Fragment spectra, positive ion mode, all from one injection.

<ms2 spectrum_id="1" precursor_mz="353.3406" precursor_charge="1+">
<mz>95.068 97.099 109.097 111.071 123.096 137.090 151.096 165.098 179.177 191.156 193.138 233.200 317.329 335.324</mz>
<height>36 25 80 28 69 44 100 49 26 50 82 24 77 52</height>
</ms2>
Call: Ion formula C23H45O2+; adduct and structure open. A better scan would help confirm this. Some main peaks are unassigned, so the spectrum may be mixed. tR 1515 s.

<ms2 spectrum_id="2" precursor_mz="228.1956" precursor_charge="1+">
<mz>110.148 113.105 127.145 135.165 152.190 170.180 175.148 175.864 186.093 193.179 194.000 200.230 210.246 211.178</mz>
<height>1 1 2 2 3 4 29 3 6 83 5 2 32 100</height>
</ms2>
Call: Ion formula C13H26NO2+; adduct and structure open. A better scan would help confirm this. Some main peaks are unassigned, so the spectrum may be mixed. tR 1349 s.

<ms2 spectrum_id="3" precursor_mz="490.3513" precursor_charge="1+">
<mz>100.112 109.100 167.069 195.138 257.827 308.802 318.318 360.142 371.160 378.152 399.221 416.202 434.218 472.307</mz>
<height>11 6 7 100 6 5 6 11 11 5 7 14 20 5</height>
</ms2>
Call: By mass alone: 100.112 C6H14N+. Ranked ion formulas (unconfirmed): C29H48NO5+ 0.09. tR 1530 s.

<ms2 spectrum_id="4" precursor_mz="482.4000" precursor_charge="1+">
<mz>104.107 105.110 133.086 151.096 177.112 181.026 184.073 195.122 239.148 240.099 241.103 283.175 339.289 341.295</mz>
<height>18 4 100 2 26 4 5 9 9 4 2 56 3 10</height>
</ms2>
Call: By mass alone: 133.086 C6H13O3+, 104.107 C5H14NO+. Commonly read as 133.086 (polyethylene glycol unit), 104.107 (choline), though other structures fit. tR 1321 s.

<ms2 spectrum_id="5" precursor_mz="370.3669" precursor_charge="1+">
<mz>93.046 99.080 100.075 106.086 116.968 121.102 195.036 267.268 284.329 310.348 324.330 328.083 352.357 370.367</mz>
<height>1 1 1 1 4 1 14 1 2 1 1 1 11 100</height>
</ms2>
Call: Likely formula C23H47NO2 ([M+H]+, ion C23H48NO2+). tR 1551 s.

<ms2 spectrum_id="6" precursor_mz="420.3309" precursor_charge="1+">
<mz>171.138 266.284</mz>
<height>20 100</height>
<ann>"C10H19O2+" "C18H36N+"</ann>
</ms2>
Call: Ion formula probably C22H46NO6+. tR 1395 s.

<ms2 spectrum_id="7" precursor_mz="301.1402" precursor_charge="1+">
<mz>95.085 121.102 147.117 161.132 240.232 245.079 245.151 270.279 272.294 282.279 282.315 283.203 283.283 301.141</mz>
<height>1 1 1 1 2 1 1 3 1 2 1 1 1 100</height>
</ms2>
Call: Neutral losses: C4H8 to 245.079. By mass alone: 161.132 C12H17+, 147.117 C11H15+, 95.085 C7H11+. tR 1532 s.

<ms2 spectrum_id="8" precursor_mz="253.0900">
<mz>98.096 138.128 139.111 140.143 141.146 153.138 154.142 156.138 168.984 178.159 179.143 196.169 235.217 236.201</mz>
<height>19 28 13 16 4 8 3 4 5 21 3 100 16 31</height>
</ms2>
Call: By mass alone: 139.111 C9H15O+. tR 1527 s.

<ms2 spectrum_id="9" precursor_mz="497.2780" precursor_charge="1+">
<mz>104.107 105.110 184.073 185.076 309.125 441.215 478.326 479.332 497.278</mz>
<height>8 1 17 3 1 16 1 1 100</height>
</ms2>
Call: Neutral losses: C4H8 to 441.215. By mass alone: 104.107 C5H14NO+. Commonly read as 104.107 (choline), though other structures fit. tR 1295 s.

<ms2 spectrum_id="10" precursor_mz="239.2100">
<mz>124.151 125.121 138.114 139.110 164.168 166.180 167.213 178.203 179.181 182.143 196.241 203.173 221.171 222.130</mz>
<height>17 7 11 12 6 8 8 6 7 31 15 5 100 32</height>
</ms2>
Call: Ion formula C14H27N2O+; adduct and structure open. A better scan would help confirm this. Some main peaks are unassigned, so the spectrum may be mixed. tR 1324 s.

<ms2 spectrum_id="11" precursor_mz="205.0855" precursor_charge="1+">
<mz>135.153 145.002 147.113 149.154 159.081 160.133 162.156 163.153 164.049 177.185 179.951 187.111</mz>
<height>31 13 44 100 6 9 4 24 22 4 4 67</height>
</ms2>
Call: No annotation. tR 1516 s.

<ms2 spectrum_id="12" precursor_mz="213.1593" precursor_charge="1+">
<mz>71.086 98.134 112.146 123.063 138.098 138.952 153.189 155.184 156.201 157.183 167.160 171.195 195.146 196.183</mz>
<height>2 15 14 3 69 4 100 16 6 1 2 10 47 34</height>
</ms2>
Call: Ion formula C11H21N2O2+; adduct and structure open. A better scan would help confirm this. Some main peaks are unassigned, so the spectrum may be mixed. tR 1419 s.

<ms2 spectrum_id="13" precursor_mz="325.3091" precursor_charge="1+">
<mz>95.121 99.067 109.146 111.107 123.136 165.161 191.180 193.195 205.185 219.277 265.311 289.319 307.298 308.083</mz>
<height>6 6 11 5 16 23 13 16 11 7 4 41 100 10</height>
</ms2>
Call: Likely formula C21H40O2 ([M+H]+, ion C21H41O2+). Some main peaks are unassigned, so the spectrum may be mixed. tR 1409 s.

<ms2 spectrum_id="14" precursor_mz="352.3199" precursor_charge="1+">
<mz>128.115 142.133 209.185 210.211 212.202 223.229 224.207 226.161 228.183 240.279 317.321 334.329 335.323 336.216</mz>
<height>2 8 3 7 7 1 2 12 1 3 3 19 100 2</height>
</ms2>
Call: Ion formula C22H42NO2+; adduct and structure open. A better scan would help confirm this. Some main peaks are unassigned, so the spectrum may be mixed. tR 1335 s.

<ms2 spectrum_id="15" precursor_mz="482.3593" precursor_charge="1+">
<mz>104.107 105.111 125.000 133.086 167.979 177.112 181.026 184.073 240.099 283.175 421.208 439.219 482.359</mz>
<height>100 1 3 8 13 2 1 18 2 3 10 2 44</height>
<ann>"C5H14NO+" "" "" "" "" "" "" "C5H15NO4P+" "" "" "" "" "C24H53NO6P+ (precursor)"</ann>
</ms2>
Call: A weak lead: LPC O-16:0, C24H52NO6P, [M+H]+. tR 1380 s.

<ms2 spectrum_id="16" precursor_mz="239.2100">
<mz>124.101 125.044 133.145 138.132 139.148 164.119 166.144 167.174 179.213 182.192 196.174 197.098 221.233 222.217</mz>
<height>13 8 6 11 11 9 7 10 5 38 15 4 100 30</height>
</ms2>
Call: Ion formula C14H27N2O+; adduct and structure open. A better scan would help confirm this. Some main peaks are unassigned, so the spectrum may be mixed. tR 1576 s.

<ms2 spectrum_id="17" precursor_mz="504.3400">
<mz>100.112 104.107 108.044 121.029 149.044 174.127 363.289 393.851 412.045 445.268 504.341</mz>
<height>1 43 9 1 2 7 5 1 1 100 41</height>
<ann>"" "C5H14NO+" "C6H6NO+" "" "" "C12H16N+" "C23H39O3+" "" "" "C21H43NaO6P+ loss of C3H9N" "C24H52NNaO6P+ (precursor)"</ann>
</ms2>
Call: Probably LPC O-16:0, C24H52NO6P, as [M+Na]+. tR 1367 s.

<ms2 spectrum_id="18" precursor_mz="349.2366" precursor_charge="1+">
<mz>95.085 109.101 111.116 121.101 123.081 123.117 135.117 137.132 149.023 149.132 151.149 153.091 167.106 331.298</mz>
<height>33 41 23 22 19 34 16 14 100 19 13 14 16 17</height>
<ann>"C7H11+" "C8H13+" "C8H15+" "C9H13+" "C8H11O+" "C9H15+" "C10H15+" "C10H17+" "C8H5O3+" "C11H17+" "C11H19+" "C9H13O2+" "C10H15O2+" ""</ann>
</ms2>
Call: Likely formula C21H32O4 ([M+H]+, ion C21H33O4+). tR 1579 s.

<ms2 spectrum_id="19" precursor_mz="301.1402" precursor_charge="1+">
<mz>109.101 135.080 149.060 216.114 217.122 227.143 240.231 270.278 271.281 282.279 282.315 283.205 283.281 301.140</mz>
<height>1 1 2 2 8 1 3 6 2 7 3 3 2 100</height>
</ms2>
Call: Ion formula probably C16H22NaO4+. tR 1405 s.

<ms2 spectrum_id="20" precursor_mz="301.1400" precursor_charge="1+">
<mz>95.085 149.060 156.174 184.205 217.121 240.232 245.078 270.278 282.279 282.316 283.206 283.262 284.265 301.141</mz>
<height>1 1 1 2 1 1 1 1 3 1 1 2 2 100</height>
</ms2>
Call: Ion formula probably C16H22NaO4+. This spectrum alone may not be enough to confirm it. tR 1463 s.

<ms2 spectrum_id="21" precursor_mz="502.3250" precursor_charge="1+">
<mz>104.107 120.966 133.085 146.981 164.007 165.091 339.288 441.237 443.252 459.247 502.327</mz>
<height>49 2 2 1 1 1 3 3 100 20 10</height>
<ann>"C5H14NO+" "" "" "" "" "" "" "" "C21H41NaO6P+ loss of C3H9N" "" "C24H50NNaO6P+ (precursor)"</ann>
</ms2>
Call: Probably LPC O-16:1, C24H50NO6P, as [M+Na]+. tR 1353 s.

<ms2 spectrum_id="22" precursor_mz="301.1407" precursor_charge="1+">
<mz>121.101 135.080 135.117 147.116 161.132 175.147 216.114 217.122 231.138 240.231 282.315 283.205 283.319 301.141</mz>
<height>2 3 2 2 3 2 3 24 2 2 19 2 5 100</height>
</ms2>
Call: By mass alone: 161.132 C12H17+, 147.116 C11H15+, 135.117 C10H15+, 135.080 C9H11O+, 121.101 C9H13+. tR 1342 s.

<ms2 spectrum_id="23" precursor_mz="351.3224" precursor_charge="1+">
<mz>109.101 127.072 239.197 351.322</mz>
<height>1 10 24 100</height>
<ann>"" "" "C11H23N6+" "C19H39N6+ (precursor)"</ann>
</ms2>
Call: Likely formula C19H38N6 ([M+H]+, ion C19H39N6+). tR 1421 s.
Ranked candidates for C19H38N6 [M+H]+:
  18% CC(C)(C)CC(C)(C)Nc1nc(N)nc(NC(C)(C)CC(C)(C)C)n1 (in silico)
  82% not listed

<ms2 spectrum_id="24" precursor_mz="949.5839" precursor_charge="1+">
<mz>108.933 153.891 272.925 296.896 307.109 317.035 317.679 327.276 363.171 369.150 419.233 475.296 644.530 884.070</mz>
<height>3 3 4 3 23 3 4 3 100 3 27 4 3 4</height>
<ann>"" "" "" "" "C16H20O4P+" "" "" "" "C20H28O4P+" "" "" "" "" ""</ann>
</ms2>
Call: Ion formula probably C56H87O8P2+. tR 1290 s.
Ranked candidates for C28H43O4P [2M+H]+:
  30% bis(2,4-ditert-butylphenyl) hydrogen phosphate, CC(C)(C)c1ccc(OP(=O)(O)Oc2ccc(C(C)(C)C)cc2C(C)(C)C)c(C(C)(C)C)c1
  6% bis(2,6-ditert-butylphenyl) hydrogen phosphate, CC(C)(C)c1cccc(C(C)(C)C)c1OP(=O)(O)Oc1c(C(C)(C)C)cccc1C(C)(C)C
  3% bis(2,3-ditert-butylphenyl) hydrogen phosphate, CC(C)(C)c1cccc(OP(=O)(O)Oc2cccc(C(C)(C)C)c2C(C)(C)C)c1C(C)(C)C
  61% not listed

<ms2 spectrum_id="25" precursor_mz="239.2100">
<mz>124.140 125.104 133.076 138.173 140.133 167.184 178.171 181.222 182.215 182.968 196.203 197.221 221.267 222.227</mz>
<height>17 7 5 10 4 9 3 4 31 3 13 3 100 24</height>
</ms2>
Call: Ion formula C14H27N2O+; adduct and structure open. A better scan would help confirm this. Some main peaks are unassigned, so the spectrum may be mixed. tR 1380 s.

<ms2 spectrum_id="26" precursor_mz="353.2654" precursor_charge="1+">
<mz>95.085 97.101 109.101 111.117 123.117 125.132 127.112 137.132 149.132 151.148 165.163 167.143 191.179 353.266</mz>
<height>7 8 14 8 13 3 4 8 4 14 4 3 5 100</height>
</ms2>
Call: By mass alone: 151.148 C11H19+, 149.132 C11H17+, 137.132 C10H17+, 127.112 C8H15O+, 125.132 C9H17+, 123.117 C9H15+, 111.117 C8H15+, 109.101 C8H13+, 97.101 C7H13+, 95.085 C7H11+. Ranked ion formulas (unconfirmed): C19H38NaO4+ 0.10. tR 1589 s.

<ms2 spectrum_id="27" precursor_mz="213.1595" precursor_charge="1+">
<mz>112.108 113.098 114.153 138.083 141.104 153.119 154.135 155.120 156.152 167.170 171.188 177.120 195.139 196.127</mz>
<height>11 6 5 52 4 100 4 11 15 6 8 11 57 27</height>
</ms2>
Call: Ion formula C11H21N2O2+; adduct and structure open. A better scan would help confirm this. Some main peaks are unassigned, so the spectrum may be mixed. tR 1350 s.

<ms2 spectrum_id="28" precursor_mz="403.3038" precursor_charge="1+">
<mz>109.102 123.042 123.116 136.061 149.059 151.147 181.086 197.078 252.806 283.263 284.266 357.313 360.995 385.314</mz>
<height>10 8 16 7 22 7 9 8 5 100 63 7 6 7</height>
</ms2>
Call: By mass alone: 123.116 C9H15+, 109.102 C8H13+. tR 1410 s.

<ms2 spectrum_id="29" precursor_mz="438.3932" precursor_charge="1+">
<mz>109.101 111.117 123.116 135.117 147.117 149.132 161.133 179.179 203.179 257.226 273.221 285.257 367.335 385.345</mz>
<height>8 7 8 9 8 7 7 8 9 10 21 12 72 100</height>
<ann>"C8H13+" "C8H15+" "C9H15+" "C10H15+" "C11H15+" "C11H17+" "C12H17+" "C13H23+" "C15H23+" "" "" "" "C27H43+ loss of H9NO3" "C27H45O+ loss of 2 H2O + NH3"</ann>
</ms2>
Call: Likely formula C27H48O3 ([M+NH4]+, ion C27H52NO3+). Likely class: Steroids and steroid derivatives. tR 1292 s.
Ranked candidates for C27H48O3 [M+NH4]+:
  7% Cholestane-3,5,6-triol, CC(C)CCCC(C)C1CCC2C3CC(O)C4(O)CC(O)CCC4(C)C3CCC12C
  4% 5beta-Cholestane-3beta,7alpha,25-triol, CC(CCCC(C)(C)O)C1CCC2C3C(O)CC4CC(O)CCC4(C)C3CCC12C
  4% 5beta-cholestane-3alpha,7alpha,12alpha-triol, CC(C)CCCC(C)C1CCC2C3C(O)CC4CC(O)CCC4(C)C3CC(O)C12C
  85% not listed

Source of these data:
Sample origin: Homo sapiens
Acquired on: LTQ Orbitrap Velos
Preparation in this study: MPLEx chloroform/methanol extraction; lipid (organic) phase analysed by LC-MS/MS on LTQ Orbitrap Velos, positive mode, HSS T3 column.
Method: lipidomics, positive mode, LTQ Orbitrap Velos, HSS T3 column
Time: 0 h
Treatment: icMERS-CoV infection
Extract: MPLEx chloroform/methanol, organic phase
Material: primary human airway epithelial cells
Title: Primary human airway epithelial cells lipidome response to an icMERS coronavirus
